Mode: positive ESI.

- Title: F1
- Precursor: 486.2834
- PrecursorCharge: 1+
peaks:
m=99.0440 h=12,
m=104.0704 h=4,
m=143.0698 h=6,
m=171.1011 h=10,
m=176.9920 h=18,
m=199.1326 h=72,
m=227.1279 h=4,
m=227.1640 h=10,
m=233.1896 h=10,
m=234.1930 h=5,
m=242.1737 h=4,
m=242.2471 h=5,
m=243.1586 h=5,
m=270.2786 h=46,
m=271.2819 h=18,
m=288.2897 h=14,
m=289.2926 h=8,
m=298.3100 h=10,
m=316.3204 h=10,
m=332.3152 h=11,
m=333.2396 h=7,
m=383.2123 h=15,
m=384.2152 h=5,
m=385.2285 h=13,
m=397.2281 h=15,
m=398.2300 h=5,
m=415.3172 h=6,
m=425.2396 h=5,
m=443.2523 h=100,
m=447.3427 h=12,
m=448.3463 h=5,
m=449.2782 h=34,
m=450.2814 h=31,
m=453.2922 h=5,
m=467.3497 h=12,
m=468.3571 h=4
Best ion formula, uncertain: C28H40NO6+. A better scan would help confirm this. tR 20.5 min.

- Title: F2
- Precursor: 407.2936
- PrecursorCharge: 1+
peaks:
m=239.1063 h=22 (C16H15O2+),
m=295.1685 h=53 (C20H23O2+),
m=351.2313 h=100 (C24H31O2+),
m=407.2931 h=57 (C28H39O2+ precursor)
Best ion formula, uncertain: C28H39O2+. Estimated probability 0.71. tR 21.3 min.
Ranked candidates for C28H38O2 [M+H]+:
- CC(C)(C)c1cc2c(c(-c3c(O)c(C(C)(C)C)cc4c3CCCC4)c1O)CCCC2, p=0.26
- CC(C)=CC1=CC(=C2C=C(C(C)(C)C)C(=O)C(C(C)(C)C)=C2)C=C(C(C)(C)C)C1=O, p=0.05
- CC(C)C1=CC(=C=C2C=C(C(C)(C)C)C(=O)C(C(C)(C)C)=C2)C=C(C(C)(C)C)C1=O (in silico), p=0.03
- none of these, p=0.66

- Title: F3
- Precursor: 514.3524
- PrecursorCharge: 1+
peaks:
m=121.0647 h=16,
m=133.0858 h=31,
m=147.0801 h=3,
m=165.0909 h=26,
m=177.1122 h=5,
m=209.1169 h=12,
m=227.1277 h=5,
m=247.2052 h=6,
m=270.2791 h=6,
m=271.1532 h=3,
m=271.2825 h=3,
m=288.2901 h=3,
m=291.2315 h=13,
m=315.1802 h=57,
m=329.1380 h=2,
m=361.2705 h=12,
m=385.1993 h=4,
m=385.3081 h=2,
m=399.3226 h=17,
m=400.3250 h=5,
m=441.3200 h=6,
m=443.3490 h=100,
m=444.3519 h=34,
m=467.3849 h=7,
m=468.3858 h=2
Likely formula C31H44O5 ([M+NH4]+, ion C31H48NO5+). tR 20.6 min.

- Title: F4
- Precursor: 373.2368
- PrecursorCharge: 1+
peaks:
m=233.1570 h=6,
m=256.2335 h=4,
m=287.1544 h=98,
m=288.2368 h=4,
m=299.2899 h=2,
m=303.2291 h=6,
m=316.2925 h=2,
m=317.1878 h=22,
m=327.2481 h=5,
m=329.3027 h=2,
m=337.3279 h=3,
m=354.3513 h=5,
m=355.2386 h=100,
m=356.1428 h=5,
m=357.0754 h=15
Composition C23H33O4+; not identified further. A better scan would help confirm this. Some main peaks are unassigned, so the spectrum may be mixed. tR 21.9 min.

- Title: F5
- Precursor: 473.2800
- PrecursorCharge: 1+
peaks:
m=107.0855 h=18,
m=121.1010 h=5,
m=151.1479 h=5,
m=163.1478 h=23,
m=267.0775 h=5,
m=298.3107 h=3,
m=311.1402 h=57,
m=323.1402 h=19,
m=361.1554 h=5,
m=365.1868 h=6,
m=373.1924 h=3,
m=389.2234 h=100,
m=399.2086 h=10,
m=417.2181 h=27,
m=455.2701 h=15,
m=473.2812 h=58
Mass differences fit H2O to 455.2701, C4H8 to 417.2181. Formula candidates: C28H42O4P+ (97% of fragment height). If right, neutral C28H41O4P, [M+H]+. If C28H42O4P+: peaks explained: 455.2701 C28H40O3P+, 417.2181 C24H34O4P+, 399.2086 C24H32O3P+, 389.2234 C23H34O3P+, 365.1868 C20H30O4P+, 361.1554 C20H26O4P+, 323.1402 C17H24O4P+, 311.1402 C16H24O4P+, 267.0775 C13H16O4P+, 163.1478 C12H19+, 151.1479 C11H19+, 121.1010 C9H13+, 107.0855 C8H11+. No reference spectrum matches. tR 21.0 min.

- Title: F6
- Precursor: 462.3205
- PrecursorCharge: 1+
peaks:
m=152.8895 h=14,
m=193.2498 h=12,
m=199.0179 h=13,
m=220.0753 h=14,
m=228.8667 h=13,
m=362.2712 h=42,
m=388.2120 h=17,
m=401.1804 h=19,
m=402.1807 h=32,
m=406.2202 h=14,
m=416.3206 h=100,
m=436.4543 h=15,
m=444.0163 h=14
Best ion formula, uncertain: C27H44NO5+. tR 21.6 min.

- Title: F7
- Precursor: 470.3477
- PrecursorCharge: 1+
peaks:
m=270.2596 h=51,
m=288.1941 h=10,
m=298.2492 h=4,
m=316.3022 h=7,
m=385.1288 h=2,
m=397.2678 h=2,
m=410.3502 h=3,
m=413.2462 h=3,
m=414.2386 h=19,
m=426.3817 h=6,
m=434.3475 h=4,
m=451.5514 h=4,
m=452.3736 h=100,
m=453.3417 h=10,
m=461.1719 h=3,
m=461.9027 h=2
Best ion formula, uncertain: C26H48NO6+. A better scan would help confirm this. Some main peaks are unassigned, so the spectrum may be mixed. tR 20.7 min.

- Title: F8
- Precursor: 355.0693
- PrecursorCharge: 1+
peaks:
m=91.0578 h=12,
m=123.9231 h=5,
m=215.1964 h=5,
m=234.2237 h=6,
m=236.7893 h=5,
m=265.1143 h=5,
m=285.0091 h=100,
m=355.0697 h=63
Reads as siloxane background ion. A better scan would help confirm this. Estimated probability 0.93. tR 21.3 min.

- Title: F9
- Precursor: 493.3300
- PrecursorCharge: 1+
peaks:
m=95.0852 h=4,
m=109.1007 h=6 (C8H13+),
m=135.0801 h=100 (C9H11O+),
m=151.0720 h=4,
m=163.1113 h=3,
m=165.1267 h=7 (C11H17O+),
m=173.0960 h=10 (C12H13O+),
m=181.1219 h=3,
m=184.0730 h=4,
m=195.1380 h=3,
m=209.1168 h=37 (C12H17O3+),
m=231.0983 h=3,
m=233.1533 h=3,
m=251.0697 h=16 (C16H11O3+),
m=269.0802 h=33 (C16H13O4+),
m=307.1305 h=19,
m=309.1256 h=2,
m=324.2160 h=6,
m=325.1429 h=12 (C20H21O4+),
m=325.1783 h=17 (C21H25O3+),
m=341.2056 h=3,
m=351.1324 h=3,
m=357.1447 h=6,
m=363.1941 h=14 (C24H27O3+),
m=377.1845 h=8,
m=380.1643 h=3,
m=381.1878 h=4,
m=385.3030 h=3,
m=393.2168 h=2,
m=393.2822 h=3,
m=419.2573 h=10 (C28H35O3+),
m=437.2368 h=3,
m=437.2747 h=2,
m=455.3109 h=5,
m=457.2444 h=3,
m=457.3267 h=9
Best ion formula, uncertain: C32H45O4+. Estimated probability 0.55. tR 21.2 min.

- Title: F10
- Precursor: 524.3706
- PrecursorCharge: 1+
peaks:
m=184.0169 h=22,
m=270.2202 h=18 (C19H28N+),
m=506.3580 h=100 (C26H53NO6P+),
m=507.4366 h=3
Composition C26H55NO7P+; not identified further. Likely class: Glycerophospholipids. A better scan would help confirm this. Estimated probability 0.98. tR 21.2 min.

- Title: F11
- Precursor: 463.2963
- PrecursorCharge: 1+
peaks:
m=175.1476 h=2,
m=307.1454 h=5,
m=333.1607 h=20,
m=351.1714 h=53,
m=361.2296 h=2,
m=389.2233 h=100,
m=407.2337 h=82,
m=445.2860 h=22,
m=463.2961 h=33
Mass differences fit H2O to 445.2860, C4H8 to 407.2337. Formula candidates: C27H44O4P+ (87% of fragment height); C29H39N2O3+ (86% of fragment height). If C27H44O4P+: fragments: 445.2860 C27H42O3P+, 407.2337 C23H36O4P+, 389.2233 C23H34O3P+, 351.1714 C19H28O4P+, 333.1607 C19H26O3P+, 307.1454 C17H24O3P+. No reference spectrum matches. tR 20.8 min.

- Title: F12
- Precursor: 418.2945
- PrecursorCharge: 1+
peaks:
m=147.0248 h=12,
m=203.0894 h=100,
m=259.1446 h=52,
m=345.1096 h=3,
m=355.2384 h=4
Best ion formula, uncertain: C25H40NO4+. A better scan would help confirm this. Some main peaks are unassigned, so the spectrum may be mixed. tR 20.7 min.

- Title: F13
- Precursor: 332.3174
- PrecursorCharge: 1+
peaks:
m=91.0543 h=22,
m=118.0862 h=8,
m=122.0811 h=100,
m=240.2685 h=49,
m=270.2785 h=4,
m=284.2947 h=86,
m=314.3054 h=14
By mass alone: 122.0811 C4H12NO3+, 118.0862 C5H12NO2+, 91.0543 C7H7+. Often a marker: 91.0543 (benzyl or tropylium); isomers are possible. Formula: undetermined. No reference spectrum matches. tR 21.5 min.

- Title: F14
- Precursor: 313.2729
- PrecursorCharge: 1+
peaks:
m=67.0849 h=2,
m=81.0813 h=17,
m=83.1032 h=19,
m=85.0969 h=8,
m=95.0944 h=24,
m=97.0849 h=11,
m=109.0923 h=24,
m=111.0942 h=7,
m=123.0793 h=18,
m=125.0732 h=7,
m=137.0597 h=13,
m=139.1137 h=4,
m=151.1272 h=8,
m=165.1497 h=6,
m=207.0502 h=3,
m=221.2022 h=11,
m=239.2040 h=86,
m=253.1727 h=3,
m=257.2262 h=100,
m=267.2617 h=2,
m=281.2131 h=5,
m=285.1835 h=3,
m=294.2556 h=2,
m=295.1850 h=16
Best ion formula, uncertain: C19H37O3+. Some main peaks are unassigned, so the spectrum may be mixed. tR 21.7 min.

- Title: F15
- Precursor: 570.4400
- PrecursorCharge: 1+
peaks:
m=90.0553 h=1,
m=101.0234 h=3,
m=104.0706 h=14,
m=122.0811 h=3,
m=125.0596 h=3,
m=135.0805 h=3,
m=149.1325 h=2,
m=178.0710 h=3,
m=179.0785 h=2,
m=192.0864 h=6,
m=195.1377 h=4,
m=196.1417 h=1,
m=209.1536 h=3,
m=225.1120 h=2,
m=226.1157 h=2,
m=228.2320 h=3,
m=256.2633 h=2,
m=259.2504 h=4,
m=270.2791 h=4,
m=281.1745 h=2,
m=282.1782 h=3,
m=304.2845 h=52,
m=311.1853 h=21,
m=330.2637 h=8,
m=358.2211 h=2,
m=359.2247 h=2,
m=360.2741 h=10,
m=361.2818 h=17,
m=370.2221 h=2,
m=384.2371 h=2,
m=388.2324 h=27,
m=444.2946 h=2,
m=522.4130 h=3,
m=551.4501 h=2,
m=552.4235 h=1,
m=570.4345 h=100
By mass alone: 122.0811 C4H12NO3+, 104.0706 C4H10NO2+, 101.0234 C4H5O3+. Formula: undetermined. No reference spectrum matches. tR 21.9 min.

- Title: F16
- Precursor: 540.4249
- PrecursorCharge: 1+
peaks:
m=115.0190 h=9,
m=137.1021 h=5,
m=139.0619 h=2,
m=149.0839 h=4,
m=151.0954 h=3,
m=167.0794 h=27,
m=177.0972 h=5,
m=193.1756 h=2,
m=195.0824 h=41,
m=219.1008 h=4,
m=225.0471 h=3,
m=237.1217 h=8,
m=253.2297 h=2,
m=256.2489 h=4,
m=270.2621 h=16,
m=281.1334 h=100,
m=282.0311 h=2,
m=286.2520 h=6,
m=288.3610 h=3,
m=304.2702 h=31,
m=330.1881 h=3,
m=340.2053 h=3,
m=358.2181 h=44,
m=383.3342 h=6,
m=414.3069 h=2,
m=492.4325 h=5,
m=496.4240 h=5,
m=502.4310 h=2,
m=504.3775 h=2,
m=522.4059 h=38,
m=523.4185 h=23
Best ion formula, uncertain: C31H58NO6+. tR 21.1 min.

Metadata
Organism: Homo sapiens
MS platform: LTQ Orbitrap Velos
Preparation in this study: Lipids extracted from infected cells; LC-MS on LTQ Orbitrap Velos in positive ionization mode.
Material: cells
Dose: MOI 5
Treatment: icSARS-CoV delta ORF6 mutant infection
Strain: 2B4
Method: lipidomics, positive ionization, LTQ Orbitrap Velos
Time: 12 h post-infection
Dataset: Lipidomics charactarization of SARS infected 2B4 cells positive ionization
